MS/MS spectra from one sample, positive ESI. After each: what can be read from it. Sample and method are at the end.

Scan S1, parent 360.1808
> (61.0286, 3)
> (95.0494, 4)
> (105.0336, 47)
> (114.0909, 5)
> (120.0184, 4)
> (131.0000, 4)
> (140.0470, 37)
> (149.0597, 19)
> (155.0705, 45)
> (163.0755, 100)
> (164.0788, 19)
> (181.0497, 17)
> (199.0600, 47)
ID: Best ion formula, uncertain: C20H26NO5+. It comes off at 1.1 min.
Chance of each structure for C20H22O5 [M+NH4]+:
- Di(propylene glycol) dibenzoate, CC(COCC(C)OC(=O)c1ccccc1)OC(=O)c1ccccc1 0.32
- 2-(2-benzoyloxypropoxy)propyl benzoate, CC(COC(=O)c1ccccc1)OCC(C)OC(=O)c1ccccc1 0.10
- 3-(3-benzoyloxypropoxy)propyl benzoate, O=C(OCCCOCCCOC(=O)c1ccccc1)c1ccccc1 0.09
- 2-(1-benzoyloxypropan-2-yloxy)propyl benzoate, CC(COC(=O)c1ccccc1)OC(C)COC(=O)c1ccccc1 0.04
- none of these 0.45
Annotated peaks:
- 199.0600: C9H11O5+
- 181.0497: C9H9O4+
- 163.0755: C10H11O2+
- 155.0705: C8H11O3+
- 149.0597: C9H9O2+
- 140.0470: C7H8O3+•
- 105.0336: C7H5O+
- 95.0494: C6H7O+

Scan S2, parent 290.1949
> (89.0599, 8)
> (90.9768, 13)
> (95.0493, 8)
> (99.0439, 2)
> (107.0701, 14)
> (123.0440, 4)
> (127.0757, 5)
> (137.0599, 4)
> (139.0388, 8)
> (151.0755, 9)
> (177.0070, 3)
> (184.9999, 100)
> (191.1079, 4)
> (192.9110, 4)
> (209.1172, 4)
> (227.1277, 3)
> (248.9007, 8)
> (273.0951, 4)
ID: Best ion formula, uncertain: C14H28NO5+. A better scan would help confirm this. Some main peaks are unassigned, so the spectrum may be mixed. It comes off at 1.1 min.

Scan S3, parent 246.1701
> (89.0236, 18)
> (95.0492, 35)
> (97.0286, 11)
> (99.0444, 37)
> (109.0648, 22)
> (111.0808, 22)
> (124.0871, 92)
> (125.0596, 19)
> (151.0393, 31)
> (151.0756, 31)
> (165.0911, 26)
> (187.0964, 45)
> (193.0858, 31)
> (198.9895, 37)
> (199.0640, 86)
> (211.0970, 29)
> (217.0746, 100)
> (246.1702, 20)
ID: Ion C12H24NO4+, likely [M]+ of C12H24NO4; structure open. It comes off at 1.1 min.

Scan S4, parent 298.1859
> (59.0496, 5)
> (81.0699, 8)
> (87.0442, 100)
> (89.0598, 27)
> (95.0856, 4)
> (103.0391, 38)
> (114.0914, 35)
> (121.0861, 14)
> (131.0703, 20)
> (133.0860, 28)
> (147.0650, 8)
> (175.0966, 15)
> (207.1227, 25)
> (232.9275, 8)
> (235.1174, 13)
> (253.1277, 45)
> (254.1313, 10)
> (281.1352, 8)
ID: Composition C12H28NO7+; not identified further. A better scan would help confirm this. It comes off at 1.2 min.
Annotated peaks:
- 253.1277: C10H21O7+ (loss of C2H7N)
- 235.1174: C10H19O6+ (loss of C2H9NO)
- 207.1227: C9H19O5+ (loss of C3H9NO2)
- 147.0650: C6H11O4+
- 133.0860: C6H13O3+
- 131.0703: C6H11O3+
- 121.0861: C5H13O3+
- 103.0391: C4H7O3+
- 95.0856: C7H11+
- 89.0598: C4H9O2+
- 87.0442: C4H7O2+
- 81.0699: C6H9+
- 59.0496: C3H7O+

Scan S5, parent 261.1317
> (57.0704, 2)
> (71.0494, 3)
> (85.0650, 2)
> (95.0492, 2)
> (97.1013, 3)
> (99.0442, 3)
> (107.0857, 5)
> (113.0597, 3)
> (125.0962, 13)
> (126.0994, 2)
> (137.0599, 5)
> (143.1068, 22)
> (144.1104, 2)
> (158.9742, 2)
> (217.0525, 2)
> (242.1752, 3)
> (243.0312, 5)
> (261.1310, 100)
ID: Small ions: 107.0857 C8H11+, 97.1013 C7H13+, 57.0704 C4H9+. Formula: undetermined. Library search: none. It comes off at 1.1 min.

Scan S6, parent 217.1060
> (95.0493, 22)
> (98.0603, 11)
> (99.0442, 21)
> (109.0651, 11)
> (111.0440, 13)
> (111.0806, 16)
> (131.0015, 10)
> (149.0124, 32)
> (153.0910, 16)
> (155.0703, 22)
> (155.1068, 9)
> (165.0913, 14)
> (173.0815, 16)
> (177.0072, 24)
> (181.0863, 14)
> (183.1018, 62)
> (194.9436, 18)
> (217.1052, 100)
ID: Best ion formula, uncertain: C9H14N4NaO+. A better scan would help confirm this. It comes off at 1.1 min.

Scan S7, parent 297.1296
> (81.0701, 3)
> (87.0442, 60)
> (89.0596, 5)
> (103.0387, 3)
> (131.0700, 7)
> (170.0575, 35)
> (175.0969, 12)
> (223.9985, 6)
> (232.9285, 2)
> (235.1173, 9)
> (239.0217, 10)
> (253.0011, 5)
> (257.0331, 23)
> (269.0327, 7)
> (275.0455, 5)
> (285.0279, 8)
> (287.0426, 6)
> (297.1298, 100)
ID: Small ions: 103.0387 C4H7O3+, 89.0596 C4H9O2+, 87.0442 C4H7O2+, 81.0701 C6H9+. Formula: undetermined. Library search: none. It comes off at 1.0 min.

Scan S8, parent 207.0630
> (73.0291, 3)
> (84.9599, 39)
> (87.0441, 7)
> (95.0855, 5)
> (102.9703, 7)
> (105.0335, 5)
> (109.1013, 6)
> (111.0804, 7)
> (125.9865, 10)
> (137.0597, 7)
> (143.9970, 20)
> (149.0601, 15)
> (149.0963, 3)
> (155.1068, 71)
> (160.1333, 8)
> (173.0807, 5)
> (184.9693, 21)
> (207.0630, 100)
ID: Composition C9H12NaO4+; not identified further. This ion alone may not settle the call. Some main peaks are unassigned, so the spectrum may be mixed. It comes off at 1.1 min.

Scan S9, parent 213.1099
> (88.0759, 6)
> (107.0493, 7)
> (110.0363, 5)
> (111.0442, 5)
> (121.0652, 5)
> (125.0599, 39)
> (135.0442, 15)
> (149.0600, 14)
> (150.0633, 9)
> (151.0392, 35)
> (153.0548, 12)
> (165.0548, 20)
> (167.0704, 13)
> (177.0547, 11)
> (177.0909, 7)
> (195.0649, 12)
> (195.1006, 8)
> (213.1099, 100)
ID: Best ion formula, uncertain: C9H18NaO4+. The call may need more than this one scan. It comes off at 1.1 min.

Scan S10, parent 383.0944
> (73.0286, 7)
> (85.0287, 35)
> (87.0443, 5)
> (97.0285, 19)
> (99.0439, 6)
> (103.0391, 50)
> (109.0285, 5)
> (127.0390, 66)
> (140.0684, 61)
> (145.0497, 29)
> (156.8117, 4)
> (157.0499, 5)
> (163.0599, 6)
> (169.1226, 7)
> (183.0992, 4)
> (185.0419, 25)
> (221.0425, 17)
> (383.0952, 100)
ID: Ion C15H20NaO10+, likely [M+Na]+ of C15H20O10; structure open. It comes off at 1.2 min.
Annotated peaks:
- 383.0952: C15H20NaO10+ precursor
- 221.0425: C9H10NaO5+
- 185.0419: C6H10NaO5+
- 183.0992: C8H16NaO3+
- 169.1226: C10H17O2+
- 163.0599: C6H11O5+
- 157.0499: C7H9O4+
- 145.0497: C6H9O4+
- 127.0390: C6H7O3+
- 109.0285: C6H5O2+
- 103.0391: C4H7O3+
- 99.0439: C5H7O2+
- 97.0285: C5H5O2+
- 87.0443: C4H7O2+
- 85.0287: C4H5O2+
- 73.0286: C3H5O2+

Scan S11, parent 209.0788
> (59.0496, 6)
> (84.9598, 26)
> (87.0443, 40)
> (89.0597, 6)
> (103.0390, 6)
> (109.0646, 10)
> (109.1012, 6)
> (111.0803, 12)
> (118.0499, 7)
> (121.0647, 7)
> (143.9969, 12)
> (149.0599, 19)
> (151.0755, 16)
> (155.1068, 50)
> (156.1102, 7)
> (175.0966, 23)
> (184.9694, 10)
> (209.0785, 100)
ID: Best ion formula, uncertain: C9H14NaO4+. It comes off at 1.1 min.

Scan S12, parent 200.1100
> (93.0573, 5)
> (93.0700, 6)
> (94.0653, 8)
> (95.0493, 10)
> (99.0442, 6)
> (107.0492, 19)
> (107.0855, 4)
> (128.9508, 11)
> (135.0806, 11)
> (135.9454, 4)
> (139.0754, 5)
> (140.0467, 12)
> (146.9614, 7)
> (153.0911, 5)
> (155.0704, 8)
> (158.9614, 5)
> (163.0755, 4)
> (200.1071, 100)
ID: Ion C13H14NO+, likely [M+H]+ of C13H13NO; structure open. It comes off at 1.2 min.

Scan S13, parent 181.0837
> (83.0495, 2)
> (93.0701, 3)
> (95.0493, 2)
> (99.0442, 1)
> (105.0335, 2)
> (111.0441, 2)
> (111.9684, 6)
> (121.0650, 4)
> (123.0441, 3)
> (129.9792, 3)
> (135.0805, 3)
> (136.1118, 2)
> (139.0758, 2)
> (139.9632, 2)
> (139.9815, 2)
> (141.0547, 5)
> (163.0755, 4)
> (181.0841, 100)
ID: Best ion formula, uncertain: C8H14NaO3+. A better scan would help confirm this. It comes off at 1.2 min.

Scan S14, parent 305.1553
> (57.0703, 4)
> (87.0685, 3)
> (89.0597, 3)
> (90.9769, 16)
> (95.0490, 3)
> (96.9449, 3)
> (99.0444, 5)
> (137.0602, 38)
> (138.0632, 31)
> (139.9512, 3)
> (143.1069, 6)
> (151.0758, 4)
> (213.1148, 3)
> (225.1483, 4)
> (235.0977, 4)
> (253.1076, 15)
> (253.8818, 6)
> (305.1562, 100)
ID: Best ion formula, uncertain: C12H26NaO7+. This ion alone may not settle the call. It comes off at 1.2 min.

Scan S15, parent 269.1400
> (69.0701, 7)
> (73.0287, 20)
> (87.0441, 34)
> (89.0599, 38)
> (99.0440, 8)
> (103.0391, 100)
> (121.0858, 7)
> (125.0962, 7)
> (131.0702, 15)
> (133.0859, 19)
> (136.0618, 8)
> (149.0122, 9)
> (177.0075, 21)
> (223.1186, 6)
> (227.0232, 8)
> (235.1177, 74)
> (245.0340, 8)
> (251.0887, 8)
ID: Small ions: 121.0858 C5H13O3+, 103.0391 C4H7O3+, 89.0599 C4H9O2+, 87.0441 C4H7O2+, 73.0287 C3H5O2+, 69.0701 C5H9+. Formula: undetermined. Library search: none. It comes off at 1.0 min.

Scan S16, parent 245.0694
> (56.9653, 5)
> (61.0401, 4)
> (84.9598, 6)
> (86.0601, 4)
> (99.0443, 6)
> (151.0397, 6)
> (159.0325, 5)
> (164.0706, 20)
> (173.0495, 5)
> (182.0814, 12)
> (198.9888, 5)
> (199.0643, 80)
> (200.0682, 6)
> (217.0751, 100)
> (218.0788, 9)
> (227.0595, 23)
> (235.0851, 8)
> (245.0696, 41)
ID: Likely metal adduct ion. It comes off at 1.0 min.

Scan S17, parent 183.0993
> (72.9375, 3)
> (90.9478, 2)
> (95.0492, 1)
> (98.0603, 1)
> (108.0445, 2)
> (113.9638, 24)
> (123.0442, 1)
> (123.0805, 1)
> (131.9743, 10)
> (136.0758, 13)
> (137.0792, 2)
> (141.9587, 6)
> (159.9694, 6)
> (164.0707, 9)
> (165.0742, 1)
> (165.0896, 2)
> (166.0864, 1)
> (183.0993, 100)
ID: Composition C6H11N6O+; not identified further. A better scan would help confirm this. It comes off at 1.0 min.

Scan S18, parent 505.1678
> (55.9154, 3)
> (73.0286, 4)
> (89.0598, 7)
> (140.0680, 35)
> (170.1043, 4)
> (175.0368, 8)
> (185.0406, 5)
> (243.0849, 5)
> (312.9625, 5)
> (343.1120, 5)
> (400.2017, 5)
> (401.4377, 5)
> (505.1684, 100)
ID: Best ion formula, uncertain: C23H30NaO11+. A better scan would help confirm this. It comes off at 1.0 min.

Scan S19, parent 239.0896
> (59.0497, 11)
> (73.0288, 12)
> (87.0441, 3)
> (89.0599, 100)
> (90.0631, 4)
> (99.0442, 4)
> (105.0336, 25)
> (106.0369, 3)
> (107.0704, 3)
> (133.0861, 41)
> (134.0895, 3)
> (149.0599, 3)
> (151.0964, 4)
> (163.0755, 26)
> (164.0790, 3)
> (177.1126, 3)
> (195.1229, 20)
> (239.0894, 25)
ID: Best ion formula, uncertain: C12H15O5+. A better scan would help confirm this. It comes off at 1.1 min.
Annotated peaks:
- 239.0894: C12H15O5+ precursor
- 163.0755: C10H11O2+ (loss of C2H4O3)
- 105.0336: C7H5O+
- 99.0442: C5H7O2+
- 89.0599: C4H9O2+
- 73.0288: C3H5O2+
- 59.0497: C3H7O+

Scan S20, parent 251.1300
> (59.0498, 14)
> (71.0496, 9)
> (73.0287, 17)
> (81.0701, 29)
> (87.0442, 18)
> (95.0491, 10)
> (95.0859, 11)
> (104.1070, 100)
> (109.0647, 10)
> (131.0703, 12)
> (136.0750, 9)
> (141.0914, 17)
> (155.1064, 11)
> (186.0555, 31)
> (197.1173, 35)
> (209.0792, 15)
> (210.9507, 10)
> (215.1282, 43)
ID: Small ions: 95.0859 C7H11+, 87.0442 C4H7O2+, 81.0701 C6H9+, 73.0287 C3H5O2+, 59.0498 C3H7O+. Formula: undetermined. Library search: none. It comes off at 1.2 min.

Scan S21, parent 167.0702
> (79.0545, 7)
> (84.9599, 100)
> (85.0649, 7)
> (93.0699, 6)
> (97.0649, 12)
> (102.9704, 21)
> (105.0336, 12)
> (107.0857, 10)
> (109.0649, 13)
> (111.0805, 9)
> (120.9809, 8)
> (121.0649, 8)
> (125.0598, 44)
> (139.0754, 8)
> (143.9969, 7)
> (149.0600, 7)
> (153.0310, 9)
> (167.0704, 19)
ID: Composition C9H11O3+; not identified further. Some main peaks are unassigned, so the spectrum may be mixed. It comes off at 1.0 min.

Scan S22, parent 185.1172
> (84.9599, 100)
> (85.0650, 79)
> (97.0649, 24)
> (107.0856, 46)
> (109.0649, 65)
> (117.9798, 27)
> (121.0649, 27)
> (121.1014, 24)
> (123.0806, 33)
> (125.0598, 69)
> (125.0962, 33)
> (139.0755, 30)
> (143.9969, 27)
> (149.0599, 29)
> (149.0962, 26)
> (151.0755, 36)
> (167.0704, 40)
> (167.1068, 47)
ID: Ion C10H17O3+, likely [M+H]+ of C10H16O3; structure open. It comes off at 1.2 min.
Annotated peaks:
- 167.1068: C10H15O2+ (loss of H2O)
- 151.0755: C9H11O2+ (loss of CH6O)
- 149.0962: C10H13O+ (loss of 2 H2O)
- 139.0755: C8H11O2+ (loss of C2H6O)
- 125.0962: C8H13O+ (loss of C2H4O2)
- 125.0598: C7H9O2+ (loss of C3H8O)
- 123.0806: C8H11O+ (loss of C2H6O2)
- 121.1014: C9H13+ (loss of CH2O2 + H2O)
- 121.0649: C8H9O+ (loss of C2H8O2)
- 109.0649: C7H9O+ (loss of C3H8O2)
- 107.0856: C8H11+ (loss of C2H6O3)
- 97.0649: C6H9O+ (loss of C4H8O2)
- 85.0650: C5H9O+

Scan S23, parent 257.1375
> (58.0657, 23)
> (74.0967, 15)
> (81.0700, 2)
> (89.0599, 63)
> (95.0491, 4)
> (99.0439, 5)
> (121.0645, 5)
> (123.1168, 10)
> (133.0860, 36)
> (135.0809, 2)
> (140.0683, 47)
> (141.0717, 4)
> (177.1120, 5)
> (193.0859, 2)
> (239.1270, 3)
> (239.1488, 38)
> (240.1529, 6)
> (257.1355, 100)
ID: Small ions: 123.1168 C9H15+, 89.0599 C4H9O2+, 74.0967 C4H12N+, 58.0657 C3H8N+. Formula: undetermined. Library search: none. It comes off at 1.1 min.

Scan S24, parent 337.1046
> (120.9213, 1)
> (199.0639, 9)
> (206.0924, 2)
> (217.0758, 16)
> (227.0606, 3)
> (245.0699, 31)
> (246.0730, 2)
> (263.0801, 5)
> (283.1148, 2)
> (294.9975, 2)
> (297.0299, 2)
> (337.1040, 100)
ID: Best ion formula, uncertain: C18H18NaO5+. A better scan would help confirm this. It comes off at 1.1 min.

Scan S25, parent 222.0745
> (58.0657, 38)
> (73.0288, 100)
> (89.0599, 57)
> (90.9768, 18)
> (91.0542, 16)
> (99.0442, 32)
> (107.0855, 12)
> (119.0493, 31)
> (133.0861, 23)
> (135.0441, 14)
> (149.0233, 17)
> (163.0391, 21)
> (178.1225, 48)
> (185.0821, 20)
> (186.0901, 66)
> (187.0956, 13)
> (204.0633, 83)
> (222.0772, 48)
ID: Ion C11H12NO4+, likely [M+H]+ of C11H11NO4; structure open. It comes off at 1.0 min.

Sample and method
Source: Homo sapiens
Acquired on: Q Exactive
This injection: material: feces; extract: ethanol-water (9:1); method: C18 reverse phase, positive ESI, Q Exactive
MassIVE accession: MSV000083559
